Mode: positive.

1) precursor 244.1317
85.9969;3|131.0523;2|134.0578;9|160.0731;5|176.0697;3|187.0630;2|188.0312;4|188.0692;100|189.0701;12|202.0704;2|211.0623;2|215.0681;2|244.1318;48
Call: Ion C15H18NO2+, likely [M+H]+ of C15H17NO2; structure open. A better scan would help confirm this. Observed at 4.9 min.
Fragment ions: 134.0578: C8H8NO+ | 160.0731: C10H10NO+ (loss of C5H8O) | 188.0692: C11H10NO2+ (loss of C4H8) | 244.1318: C15H18NO2+ (precursor)

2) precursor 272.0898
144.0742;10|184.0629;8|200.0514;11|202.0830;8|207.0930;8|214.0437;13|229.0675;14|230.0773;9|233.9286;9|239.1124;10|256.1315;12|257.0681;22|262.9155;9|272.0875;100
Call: Composition C15H14NO4+; not identified further. A better scan would help confirm this. Observed at 4.5 min.

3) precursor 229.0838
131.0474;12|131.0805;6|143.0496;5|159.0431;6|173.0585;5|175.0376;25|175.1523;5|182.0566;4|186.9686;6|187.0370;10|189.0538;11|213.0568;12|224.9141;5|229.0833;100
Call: Composition C14H13O3+; not identified further. A better scan would help confirm this. Observed at 4.9 min.

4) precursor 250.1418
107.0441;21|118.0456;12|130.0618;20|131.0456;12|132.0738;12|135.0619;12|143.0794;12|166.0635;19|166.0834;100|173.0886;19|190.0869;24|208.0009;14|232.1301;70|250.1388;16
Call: Best ion formula, uncertain: C14H20NO3+. A better scan would help confirm this. Observed at 4.5 min.
Fragment ions: 166.0635: C12H8N+ (loss of C2H12O3) | 166.0834: C9H12NO2+ (loss of C5H8O) | 232.1301: C14H18NO2+ (loss of H2O) | 250.1388: C14H20NO3+ (precursor)

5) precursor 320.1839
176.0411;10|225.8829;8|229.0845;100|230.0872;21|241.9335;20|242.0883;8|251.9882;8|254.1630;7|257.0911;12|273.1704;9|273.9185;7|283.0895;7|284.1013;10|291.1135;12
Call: Best ion formula, uncertain: C18H26NO4+. A better scan would help confirm this. Some main peaks are unassigned, so the spectrum may be mixed. Observed at 4.5 min.

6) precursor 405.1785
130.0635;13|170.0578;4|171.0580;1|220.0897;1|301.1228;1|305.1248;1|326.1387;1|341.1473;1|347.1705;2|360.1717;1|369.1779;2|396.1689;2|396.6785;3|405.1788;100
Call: Ion C24H25N2O4+, likely [M+H]+ of C24H24N2O4; structure open. A better scan would help confirm this. Observed at 4.5 min.
Fragment ions: 130.0635: C9H8N+ | 170.0578: C11H8NO+ | 305.1248: C19H17N2O2+ | 341.1473: C19H21N2O4+ (loss of C5H4) | 347.1705: C22H23N2O2+ (loss of C2H2O2) | 405.1788: C24H25N2O4+ (precursor)

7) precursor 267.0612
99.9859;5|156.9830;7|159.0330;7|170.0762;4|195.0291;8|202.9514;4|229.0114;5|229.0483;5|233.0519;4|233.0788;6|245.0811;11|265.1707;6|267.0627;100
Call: Best ion formula, uncertain: C14H12NaO4+. Another ion of the same compound would help confirm this. Observed at 4.6 min.

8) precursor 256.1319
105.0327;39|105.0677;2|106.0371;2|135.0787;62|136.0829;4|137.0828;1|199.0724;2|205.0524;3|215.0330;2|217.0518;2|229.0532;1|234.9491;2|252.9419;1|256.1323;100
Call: Composition C16H18NO2+; not identified further. A better scan would help confirm this. Observed at 4.6 min.
Fragment ions: 105.0327: C7H5O+ | 105.0677: C8H9+ | 135.0787: C9H11O+ | 256.1323: C16H18NO2+ (precursor)

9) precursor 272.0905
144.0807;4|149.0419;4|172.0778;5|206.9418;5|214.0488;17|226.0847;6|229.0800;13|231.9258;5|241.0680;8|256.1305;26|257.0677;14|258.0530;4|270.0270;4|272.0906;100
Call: Composition C15H14NO4+; not identified further. A better scan would help confirm this. Observed at 4.5 min.

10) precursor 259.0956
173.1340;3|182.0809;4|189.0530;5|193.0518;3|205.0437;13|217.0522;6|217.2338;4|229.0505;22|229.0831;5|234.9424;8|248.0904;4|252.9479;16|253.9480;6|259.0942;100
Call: Composition C15H15O4+; not identified further. A better scan would help confirm this. Observed at 4.9 min.

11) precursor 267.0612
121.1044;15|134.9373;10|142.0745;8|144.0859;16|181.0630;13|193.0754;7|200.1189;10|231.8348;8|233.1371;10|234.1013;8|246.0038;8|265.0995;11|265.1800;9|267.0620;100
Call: Composition C14H12NaO4+; not identified further. Another ion of the same compound would help confirm this. Observed at 4.6 min.

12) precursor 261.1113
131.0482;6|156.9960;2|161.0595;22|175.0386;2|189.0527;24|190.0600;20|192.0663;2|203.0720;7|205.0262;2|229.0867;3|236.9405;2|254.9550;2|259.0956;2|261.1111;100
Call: Ion C15H17O4+, likely [M+H]+ of C15H16O4; structure open. Class: Coumarins and derivatives. Observed at 4.6 min.
Chance of each structure for C15H16O4 [M+H]+: Auraptenol, C=C(C)C(O)Cc1c(OC)ccc2ccc(=O)oc12: 0.10 | Micromarin F, COc1ccc2ccc(=O)oc2c1CC=C(C)CO: 0.03 | Citrusal, COc1ccc2ccc(=O)oc2c1CC(C)(C)C=O: 0.03 | none of these: 0.84
Fragment ions: 131.0482: C9H7O+ | 161.0595: C10H9O2+ | 175.0386: C10H7O3+ (loss of C5H10O) | 189.0527: C11H9O3+ (loss of C4H8O) | 261.1111: C15H17O4+ (precursor)

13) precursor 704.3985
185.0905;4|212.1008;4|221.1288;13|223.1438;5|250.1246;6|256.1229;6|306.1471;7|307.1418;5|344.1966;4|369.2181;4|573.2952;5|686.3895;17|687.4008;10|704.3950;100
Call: Ion C34H54N7O9+, likely [M+H]+ of C34H53N7O9; structure open. A better scan would help confirm this. Observed at 4.5 min.
Fragment ions: 185.0905: C8H13N2O3+ | 212.1008: C9H14N3O3+ | 221.1288: C17H17+ | 223.1438: C12H19N2O2+ | 256.1229: C6H18N5O6+ | 307.1418: C19H19N2O2+ | 573.2952: C28H41N6O7+ | 704.3950: C34H54N7O9+ (precursor)

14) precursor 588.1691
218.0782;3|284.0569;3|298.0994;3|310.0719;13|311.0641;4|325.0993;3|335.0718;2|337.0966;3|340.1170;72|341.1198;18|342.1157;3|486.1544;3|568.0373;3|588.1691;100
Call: Ion C28H30NO13+, likely [M+H]+ of C28H29NO13; structure open. Observed at 5.0 min.
Fragment ions: 218.0782: C12H12NO3+ | 310.0719: C10H16NO10+ | 340.1170: C19H18NO5+ | 342.1157: C15H20NO8+ | 588.1691: C28H30NO13+ (precursor)

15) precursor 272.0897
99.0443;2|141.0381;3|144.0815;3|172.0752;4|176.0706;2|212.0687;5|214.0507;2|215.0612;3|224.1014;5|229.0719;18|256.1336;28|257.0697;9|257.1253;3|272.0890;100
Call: Composition C15H14NO4+; not identified further. A better scan would help confirm this. Observed at 4.5 min.

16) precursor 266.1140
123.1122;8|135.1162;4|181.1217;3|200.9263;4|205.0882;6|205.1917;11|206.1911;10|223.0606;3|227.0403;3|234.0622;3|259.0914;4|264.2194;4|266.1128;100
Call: Composition C15H17NNaO2+; not identified further. Another ion of the same compound would help confirm this. Observed at 4.9 min.

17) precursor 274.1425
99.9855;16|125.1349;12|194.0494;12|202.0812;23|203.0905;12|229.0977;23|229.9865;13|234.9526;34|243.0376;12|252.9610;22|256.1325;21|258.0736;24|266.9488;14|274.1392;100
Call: Best ion formula, uncertain: C16H20NO3+. A better scan would help confirm this. Some main peaks are unassigned, so the spectrum may be mixed. Observed at 4.7 min.

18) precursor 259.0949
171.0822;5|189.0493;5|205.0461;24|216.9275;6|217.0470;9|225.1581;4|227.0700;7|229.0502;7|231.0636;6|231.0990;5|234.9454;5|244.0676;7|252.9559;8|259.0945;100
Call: Best ion formula, uncertain: C15H15O4+. Observed at 4.7 min.

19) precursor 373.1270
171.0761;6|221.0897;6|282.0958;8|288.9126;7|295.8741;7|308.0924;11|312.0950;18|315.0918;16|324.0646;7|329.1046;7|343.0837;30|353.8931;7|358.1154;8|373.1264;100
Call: Composition C20H21O7+; not identified further. A better scan would help confirm this. Observed at 4.9 min.

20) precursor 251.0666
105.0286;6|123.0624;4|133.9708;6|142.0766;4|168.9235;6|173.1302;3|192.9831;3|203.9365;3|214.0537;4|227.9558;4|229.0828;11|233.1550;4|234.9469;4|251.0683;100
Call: Composition C14H12NaO3+; not identified further. Another ion of the same compound would help confirm this. Observed at 4.7 min.

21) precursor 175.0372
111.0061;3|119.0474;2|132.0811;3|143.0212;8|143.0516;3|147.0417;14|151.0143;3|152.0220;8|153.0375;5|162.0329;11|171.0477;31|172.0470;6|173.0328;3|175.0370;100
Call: Composition C10H7O3+; not identified further. A better scan would help confirm this. Observed at 4.8 min.

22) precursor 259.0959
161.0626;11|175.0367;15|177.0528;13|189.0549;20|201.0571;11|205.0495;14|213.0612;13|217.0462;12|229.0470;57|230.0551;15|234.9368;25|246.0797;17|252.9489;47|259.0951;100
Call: Best ion formula, uncertain: C15H15O4+. Observed at 5.0 min.

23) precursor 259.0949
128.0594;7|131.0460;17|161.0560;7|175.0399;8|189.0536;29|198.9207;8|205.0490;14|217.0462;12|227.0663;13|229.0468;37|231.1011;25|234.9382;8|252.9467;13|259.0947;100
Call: Best ion formula, uncertain: C15H15O4+. Observed at 4.9 min.
Fragment ions: 189.0536: C11H9O3+ (loss of C4H6O) | 205.0490: C11H9O4+ (loss of C4H6) | 217.0462: C12H9O4+ (loss of C3H6) | 227.0663: C14H11O3+ (loss of CH4O) | 229.0468: C13H9O4+ (loss of C2H6) | 231.1011: C14H15O3+ (loss of CO) | 259.0947: C15H15O4+ (precursor)

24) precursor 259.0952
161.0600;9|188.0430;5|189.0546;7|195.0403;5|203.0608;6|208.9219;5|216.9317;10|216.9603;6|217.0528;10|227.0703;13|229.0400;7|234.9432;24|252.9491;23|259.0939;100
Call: Composition C15H15O4+; not identified further. A better scan would help confirm this. Observed at 4.5 min.

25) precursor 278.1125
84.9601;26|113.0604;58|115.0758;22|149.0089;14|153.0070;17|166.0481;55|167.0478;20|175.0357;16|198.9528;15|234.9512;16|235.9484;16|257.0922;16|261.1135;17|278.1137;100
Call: Best ion formula, uncertain: C16H17NNaO2+. Another ion of the same compound would help confirm this. Some main peaks are unassigned, so the spectrum may be mixed. Observed at 4.7 min.

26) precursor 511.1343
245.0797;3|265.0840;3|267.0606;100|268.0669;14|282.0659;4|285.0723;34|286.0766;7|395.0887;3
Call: Best ion formula, uncertain: C28H24NaO8+. Observed at 4.6 min.

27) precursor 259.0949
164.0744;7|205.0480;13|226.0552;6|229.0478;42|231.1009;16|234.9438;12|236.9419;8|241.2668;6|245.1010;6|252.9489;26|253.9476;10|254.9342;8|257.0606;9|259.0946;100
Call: Composition C15H15O4+; not identified further. A better scan would help confirm this. Observed at 5.0 min.

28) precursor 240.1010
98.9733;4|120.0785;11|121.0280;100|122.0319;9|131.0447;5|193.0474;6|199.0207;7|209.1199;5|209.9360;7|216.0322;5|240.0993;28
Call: Formula: undetermined. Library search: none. Observed at 4.7 min.

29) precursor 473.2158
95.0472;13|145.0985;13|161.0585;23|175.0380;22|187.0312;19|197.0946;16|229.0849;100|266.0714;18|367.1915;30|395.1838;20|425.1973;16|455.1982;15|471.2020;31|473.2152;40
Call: Best ion formula, uncertain: C26H33O8+. A better scan would help confirm this. Observed at 4.7 min.
Chance of each structure for C26H32O8 [M+H]+: CC1(C)OC2CC(=O)OCC23C1CC(O)C1(C)C3CCC2(C)C(c3ccoc3)OC(=O)C3OC321: 0.13 | berkeleyacetal A, COC(=O)C12C(=O)C(C)OC3OC(=O)C(C)(CC4C(C)=C5CC(=O)OC(C)(C)C5=CCC41C)C32: 0.06 | Isoobacunoic acid, CC1(C)OC(CC(=O)O)C2(C)C1CC(=O)C1(C)C2CCC2(C)C(c3ccoc3)OC(=O)C3OC321: 0.04 | none of these: 0.77
Fragment ions: 95.0472: C6H7O+ | 145.0985: C11H13+ | 161.0585: C10H9O2+ | 175.0380: C10H7O3+ | 197.0946: C14H13O+ | 229.0849: C14H13O3+ | 395.1838: C24H27O5+ (loss of C2H6O3) | 473.2152: C26H33O8+ (precursor)

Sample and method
Sample origin: Citrus sinensis
Acquired on: maXis 4G
Preparation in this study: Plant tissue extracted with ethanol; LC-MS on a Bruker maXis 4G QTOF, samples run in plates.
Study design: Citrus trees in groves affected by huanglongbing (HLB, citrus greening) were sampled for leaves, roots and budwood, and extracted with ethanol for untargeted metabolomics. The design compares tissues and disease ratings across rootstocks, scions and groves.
This injection: hlb disease rating: 3; health: Sick; strain: Parson Brown; genotype: rootstock: Sour Orange; material: Budwood
Data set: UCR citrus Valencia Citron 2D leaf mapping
